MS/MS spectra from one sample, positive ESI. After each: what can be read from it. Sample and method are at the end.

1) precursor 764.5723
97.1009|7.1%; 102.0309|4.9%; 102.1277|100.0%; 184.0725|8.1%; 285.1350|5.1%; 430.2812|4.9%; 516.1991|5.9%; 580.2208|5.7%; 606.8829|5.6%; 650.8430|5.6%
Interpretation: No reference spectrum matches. No formula scored well. By mass alone: 102.1277 C6H16N+, 97.1009 C7H13+. Observed at 5239 s.

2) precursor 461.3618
123.0416|5.3%; 123.0799|2.9%; 149.0232|100.0% = C8H5O3+; 167.0334|2.9%; 181.0825|4.8%; 195.0985|7.1%; 255.1209|15.0%; 260.1641|2.5%; 262.1407|2.7%; 320.6820|3.5%; 329.1559|4.6%; 391.4048|2.5%; 425.7462|2.3%; 461.3613|10.4% = precursor
Interpretation: Likely formula C29H48O4 ([M+H]+, ion C29H49O4+). Likely class: Benzene and substituted derivatives. A better scan would help confirm this. Observed at 5246 s.
Ranked candidates for C29H48O4 [M+H]+: 0.19 1-O-decyl 2-O-undecyl benzene-1,2-dicarboxylate, CCCCCCCCCCCOC(=O)c1ccccc1C(=O)OCCCCCCCCCC; 0.09 2-henicosoxycarbonylbenzoic acid, CCCCCCCCCCCCCCCCCCCCCOC(=O)c1ccccc1C(=O)O; 0.72 not listed

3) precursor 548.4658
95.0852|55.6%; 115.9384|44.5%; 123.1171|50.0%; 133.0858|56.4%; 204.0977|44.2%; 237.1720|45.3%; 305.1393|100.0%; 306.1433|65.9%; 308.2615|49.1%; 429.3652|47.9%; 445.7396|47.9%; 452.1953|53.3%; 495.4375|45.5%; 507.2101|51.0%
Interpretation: Tentative composition C34H62NO4+. A better scan would help confirm this. Observed at 5249 s.

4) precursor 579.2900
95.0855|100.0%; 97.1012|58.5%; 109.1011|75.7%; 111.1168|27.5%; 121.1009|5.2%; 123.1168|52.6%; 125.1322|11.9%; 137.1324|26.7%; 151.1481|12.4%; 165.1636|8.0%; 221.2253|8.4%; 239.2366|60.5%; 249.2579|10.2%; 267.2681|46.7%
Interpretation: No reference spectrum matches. Candidate ion formulas, none certain: C29H43N2O10+ (100% of fragment height). By mass alone: 165.1636 C12H21+, 151.1481 C11H19+, 137.1324 C10H17+, 125.1322 C9H17+, 123.1168 C9H15+, 121.1009 C9H13+, 111.1168 C8H15+, 109.1011 C8H13+, 97.1012 C7H13+, 95.0855 C7H11+. Observed at 5250 s.

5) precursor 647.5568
95.0855|1.5% = C7H11+; 97.1017|1.3% = C7H13+; 109.1011|1.5% = C8H13+; 111.1168|1.5% = C8H15+; 123.1168|1.6% = C9H15+; 151.1491|0.8% = C11H19+; 181.0834|1.0% = C8H14NaO3+; 195.0991|0.8% = C9H16NaO3+; 341.3028|1.4% = C21H41O3+; 383.2070|0.6%; 479.2343|1.1%; 535.2922|1.4%; 591.3585|1.8%; 647.5576|100.0% = precursor
Interpretation: Tentative composition C39H76NaO5+. Observed at 5252 s.

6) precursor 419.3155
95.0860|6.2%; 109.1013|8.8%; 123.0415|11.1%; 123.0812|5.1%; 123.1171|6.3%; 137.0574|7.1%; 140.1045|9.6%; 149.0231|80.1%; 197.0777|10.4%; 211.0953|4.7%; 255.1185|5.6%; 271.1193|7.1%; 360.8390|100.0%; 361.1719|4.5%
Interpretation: Likely formula C26H42O4 ([M+H]+, ion C26H43O4+). Observed at 5260 s.

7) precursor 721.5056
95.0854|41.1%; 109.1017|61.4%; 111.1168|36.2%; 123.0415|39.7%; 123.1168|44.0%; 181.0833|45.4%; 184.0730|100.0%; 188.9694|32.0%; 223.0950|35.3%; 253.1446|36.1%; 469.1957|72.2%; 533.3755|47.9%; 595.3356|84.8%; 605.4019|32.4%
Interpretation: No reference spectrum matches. No formula scored well. By mass alone: 123.1168 C9H15+, 111.1168 C8H15+, 109.1017 C8H13+, 95.0854 C7H11+. Observed at 5262 s.

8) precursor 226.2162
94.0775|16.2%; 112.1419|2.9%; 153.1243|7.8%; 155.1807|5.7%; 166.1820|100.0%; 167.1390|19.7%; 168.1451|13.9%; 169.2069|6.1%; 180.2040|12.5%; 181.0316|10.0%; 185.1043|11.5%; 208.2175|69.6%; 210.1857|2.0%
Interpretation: Ion formula C14H28NO+; adduct and structure open. A better scan would help confirm this. Some main peaks are unassigned, so the spectrum may be mixed. Observed at 5264 s.

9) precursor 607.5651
95.0856|34.3% = C7H11+; 97.1012|20.3% = C7H13+; 109.1012|27.8% = C8H13+; 111.1168|11.8% = C8H15+; 123.1168|17.3% = C9H15+; 125.1323|2.5% = C9H17+; 137.1322|8.4% = C10H17+; 151.1480|2.8% = C11H19+; 249.2572|5.1% = C18H33+; 267.2681|16.8% = C18H35O+; 439.2019|2.8%; 495.2656|13.7%; 551.3279|3.8%; 607.5629|100.0% = precursor
Interpretation: Ion formula C39H75O4+; adduct and structure open. Likely class: Glycerolipids. Observed at 5271 s.

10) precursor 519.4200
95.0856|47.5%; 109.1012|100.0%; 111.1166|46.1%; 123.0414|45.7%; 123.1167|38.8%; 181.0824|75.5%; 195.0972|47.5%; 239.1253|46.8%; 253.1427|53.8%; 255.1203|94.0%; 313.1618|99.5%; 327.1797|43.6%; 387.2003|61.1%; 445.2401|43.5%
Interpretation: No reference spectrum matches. No formula scored well. By mass alone: 123.1167 C9H15+, 111.1166 C8H15+, 109.1012 C8H13+, 95.0856 C7H11+. Observed at 5274 s.

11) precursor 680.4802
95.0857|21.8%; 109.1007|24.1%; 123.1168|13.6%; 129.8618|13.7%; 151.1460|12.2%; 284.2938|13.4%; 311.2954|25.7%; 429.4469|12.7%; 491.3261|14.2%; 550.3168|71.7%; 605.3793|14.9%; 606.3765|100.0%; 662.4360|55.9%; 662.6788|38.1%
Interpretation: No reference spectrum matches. No formula scored well. By mass alone: 123.1168 C9H15+, 109.1007 C8H13+, 95.0857 C7H11+. Observed at 5277 s.

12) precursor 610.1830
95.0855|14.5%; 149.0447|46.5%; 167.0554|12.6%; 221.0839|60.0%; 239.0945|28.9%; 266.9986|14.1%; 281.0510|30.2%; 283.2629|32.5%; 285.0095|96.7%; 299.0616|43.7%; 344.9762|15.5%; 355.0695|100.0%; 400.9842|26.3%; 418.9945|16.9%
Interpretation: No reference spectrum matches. No formula scored well. By mass alone: 95.0855 C7H11+. Observed at 5278 s.

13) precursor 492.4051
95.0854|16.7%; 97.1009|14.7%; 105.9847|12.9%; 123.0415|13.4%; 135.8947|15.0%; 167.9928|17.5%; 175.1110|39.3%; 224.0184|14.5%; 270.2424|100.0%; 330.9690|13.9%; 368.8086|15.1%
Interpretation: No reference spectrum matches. Candidate ion formulas, none certain: C30H54NO4+ (48% of fragment height). By mass alone: 97.1009 C7H13+, 95.0854 C7H11+. Observed at 5281 s.

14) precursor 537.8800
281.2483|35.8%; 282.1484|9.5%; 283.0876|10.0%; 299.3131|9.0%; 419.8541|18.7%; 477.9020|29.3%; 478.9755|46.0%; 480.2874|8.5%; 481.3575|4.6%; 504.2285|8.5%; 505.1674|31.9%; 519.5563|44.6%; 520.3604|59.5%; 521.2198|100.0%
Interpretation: Reads as inorganic or metal-containing ion. A better scan would help confirm this. Observed at 5286 s.

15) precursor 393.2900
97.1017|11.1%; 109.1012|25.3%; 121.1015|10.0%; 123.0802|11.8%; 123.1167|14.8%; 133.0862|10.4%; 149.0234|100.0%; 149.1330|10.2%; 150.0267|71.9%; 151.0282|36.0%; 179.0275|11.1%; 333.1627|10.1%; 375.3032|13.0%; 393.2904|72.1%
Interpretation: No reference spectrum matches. No formula scored well. By mass alone: 149.1330 C11H17+, 133.0862 C6H13O3+, 123.1167 C9H15+, 121.1015 C9H13+, 109.1012 C8H13+, 97.1017 C7H13+. Observed at 5286 s.

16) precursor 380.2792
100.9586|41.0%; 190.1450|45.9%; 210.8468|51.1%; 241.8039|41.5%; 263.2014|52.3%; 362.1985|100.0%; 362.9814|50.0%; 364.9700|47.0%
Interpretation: Tentative composition C22H38NO4+. Observed at 5294 s.

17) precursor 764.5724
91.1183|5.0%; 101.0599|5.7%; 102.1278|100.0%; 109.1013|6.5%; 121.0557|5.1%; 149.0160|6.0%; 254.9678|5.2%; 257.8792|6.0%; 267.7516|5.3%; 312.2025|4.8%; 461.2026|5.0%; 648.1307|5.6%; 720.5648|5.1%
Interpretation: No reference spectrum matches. No formula scored well. By mass alone: 109.1013 C8H13+, 102.1278 C6H16N+. Observed at 5299 s.

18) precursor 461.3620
109.1015|3.4%; 123.0411|3.0%; 123.1156|3.0%; 137.0580|3.4%; 149.0232|100.0% = C8H5O3+; 181.0831|5.2%; 195.0974|5.6%; 250.8547|2.7%; 255.1195|8.6%; 262.7657|2.8%; 269.1354|2.7%; 313.1623|5.1%; 329.1581|3.1%; 461.3684|7.2%
Interpretation: Tentative composition C29H49O4+. This spectrum alone may not be enough to confirm it. Observed at 5306 s.

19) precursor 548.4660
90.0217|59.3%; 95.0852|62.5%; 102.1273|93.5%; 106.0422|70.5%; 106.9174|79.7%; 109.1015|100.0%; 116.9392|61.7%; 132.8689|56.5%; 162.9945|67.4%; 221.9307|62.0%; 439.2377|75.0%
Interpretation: Tentative composition C34H62NO4+. Observed at 5309 s.

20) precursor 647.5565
95.0855|1.0% = C7H11+; 97.1012|1.3% = C7H13+; 109.1011|1.7% = C8H13+; 111.1171|1.2% = C8H15+; 123.0418|0.9% = C5H8NaO2+; 123.1171|1.1% = C9H15+; 151.1486|0.6% = C11H19+; 255.1201|0.6% = C11H20NaO5+; 341.3054|1.8% = C21H41O3+; 363.2876|0.8% = C21H40NaO3+; 441.2935|0.9%; 535.2925|1.0%; 591.3542|1.9%; 647.5572|100.0% = precursor
Interpretation: Ion formula C39H76NaO5+; adduct and structure open. Likely class: Glycerolipids. Observed at 5311 s.

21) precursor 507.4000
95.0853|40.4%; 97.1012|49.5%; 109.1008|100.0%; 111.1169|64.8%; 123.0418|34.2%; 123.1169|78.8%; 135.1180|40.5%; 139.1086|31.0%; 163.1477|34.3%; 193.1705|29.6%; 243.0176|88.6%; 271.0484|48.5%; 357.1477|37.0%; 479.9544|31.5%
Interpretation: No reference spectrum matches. No formula scored well. By mass alone: 163.1477 C12H19+, 123.1169 C9H15+, 111.1169 C8H15+, 109.1008 C8H13+, 97.1012 C7H13+, 95.0853 C7H11+. Observed at 5312 s.

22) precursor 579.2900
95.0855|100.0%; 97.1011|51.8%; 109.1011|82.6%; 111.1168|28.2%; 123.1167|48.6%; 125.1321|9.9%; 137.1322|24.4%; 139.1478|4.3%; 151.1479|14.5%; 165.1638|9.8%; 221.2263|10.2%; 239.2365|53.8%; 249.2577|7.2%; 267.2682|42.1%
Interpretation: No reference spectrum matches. Candidate ion formulas, none certain: C29H43N2O10+ (95% of fragment height). By mass alone: 165.1638 C12H21+, 151.1479 C11H19+, 137.1322 C10H17+, 125.1321 C9H17+, 123.1167 C9H15+, 111.1168 C8H15+, 109.1011 C8H13+, 97.1011 C7H13+, 95.0855 C7H11+. Observed at 5314 s.

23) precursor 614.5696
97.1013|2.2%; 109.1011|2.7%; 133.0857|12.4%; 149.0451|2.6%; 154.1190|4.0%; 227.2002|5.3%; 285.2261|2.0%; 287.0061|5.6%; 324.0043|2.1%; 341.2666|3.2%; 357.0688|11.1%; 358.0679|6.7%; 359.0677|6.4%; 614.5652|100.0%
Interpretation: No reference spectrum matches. No formula scored well. By mass alone: 109.1011 C8H13+, 97.1013 C7H13+. Observed at 5318 s.

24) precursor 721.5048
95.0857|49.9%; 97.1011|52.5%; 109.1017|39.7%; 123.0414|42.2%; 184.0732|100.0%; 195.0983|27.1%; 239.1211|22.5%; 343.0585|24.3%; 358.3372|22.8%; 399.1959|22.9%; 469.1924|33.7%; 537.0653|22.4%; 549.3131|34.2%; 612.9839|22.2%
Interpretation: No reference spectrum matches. No formula scored well. By mass alone: 109.1017 C8H13+, 97.1011 C7H13+, 95.0857 C7H11+. Observed at 5321 s.

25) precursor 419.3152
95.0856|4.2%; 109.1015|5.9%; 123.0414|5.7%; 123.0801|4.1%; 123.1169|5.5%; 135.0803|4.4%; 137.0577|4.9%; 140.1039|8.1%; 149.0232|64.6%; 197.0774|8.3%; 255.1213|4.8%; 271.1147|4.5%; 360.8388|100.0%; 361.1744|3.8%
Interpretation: Likely formula C26H42O4 ([M+H]+, ion C26H43O4+). Observed at 5322 s.

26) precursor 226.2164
94.0652|0.9% = C6H8N+ loss of C8H20O; 98.0964|3.3% = C6H12N+ loss of C8H16O; 100.0757|0.7% = C5H10NO+ loss of C9H18; 100.1121|4.0% = C6H14N+ loss of C8H14O; 124.1121|0.7% = C8H14N+ loss of C6H14O; 127.1115|1.0% = C8H15O+ loss of C6H13N; 141.1273|1.0% = C9H17O+ loss of C5H11N; 142.1223|1.0% = C8H16NO+ loss of C6H12; 164.1431|1.3% = C11H18N+ loss of C3H10O; 166.1589|12.7% = C11H20N+ loss of C3H8O; 167.1539|1.8%; 168.1380|0.8% = C10H18NO+ loss of C4H10; 208.1691|1.7%; 226.2162|100.0% = precursor
Interpretation: Likely formula C14H27NO ([M+H]+, ion C14H28NO+). Observed at 5323 s.

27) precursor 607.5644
95.0856|35.8% = C7H11+; 97.1012|19.8% = C7H13+; 109.1012|28.0% = C8H13+; 111.1169|11.8% = C8H15+; 123.1168|17.4% = C9H15+; 125.1325|2.3% = C9H17+; 137.1324|9.2% = C10H17+; 151.1480|3.7% = C11H19+; 249.2571|4.5% = C18H33+; 267.2681|16.8% = C18H35O+; 439.2028|3.3%; 495.2654|14.6%; 551.3271|3.7%; 607.5632|100.0% = precursor
Interpretation: Likely formula C39H76O5 ([M+H-H2O]+, ion C39H75O4+). Likely class: Glycerolipids. Observed at 5331 s.

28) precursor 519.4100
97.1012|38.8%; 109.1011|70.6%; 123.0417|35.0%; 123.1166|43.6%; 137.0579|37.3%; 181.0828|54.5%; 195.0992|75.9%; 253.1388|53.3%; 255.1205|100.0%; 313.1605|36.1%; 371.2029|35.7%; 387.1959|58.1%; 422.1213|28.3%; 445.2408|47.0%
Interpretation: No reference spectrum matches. No formula scored well. By mass alone: 123.1166 C9H15+, 109.1011 C8H13+, 97.1012 C7H13+. Observed at 5336 s.

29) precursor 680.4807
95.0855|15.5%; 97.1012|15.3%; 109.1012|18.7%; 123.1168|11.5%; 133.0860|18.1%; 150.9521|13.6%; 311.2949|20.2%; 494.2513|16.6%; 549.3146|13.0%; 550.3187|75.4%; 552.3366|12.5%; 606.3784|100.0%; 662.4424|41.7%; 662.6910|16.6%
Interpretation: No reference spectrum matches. No formula scored well. By mass alone: 123.1168 C9H15+, 109.1012 C8H13+, 97.1012 C7H13+, 95.0855 C7H11+. Observed at 5337 s.

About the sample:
Organism or sample type: Mus musculus; MERS coronavirus
Instrument: LTQ Orbitrap Velos
Time: day 7
Method: lipidomics LC-MS/MS positive mode, LTQ Orbitrap Velos, HSS T3
Dose: 5x10^4 pfu
Strain: C57BL/6J-hDPP4
Material: lung
Treatment: icMERS-CoV MA1 infection, 5x10^4 pfu
Dataset: Mouse lung lipidome response to an icMERS coronavirus MM001
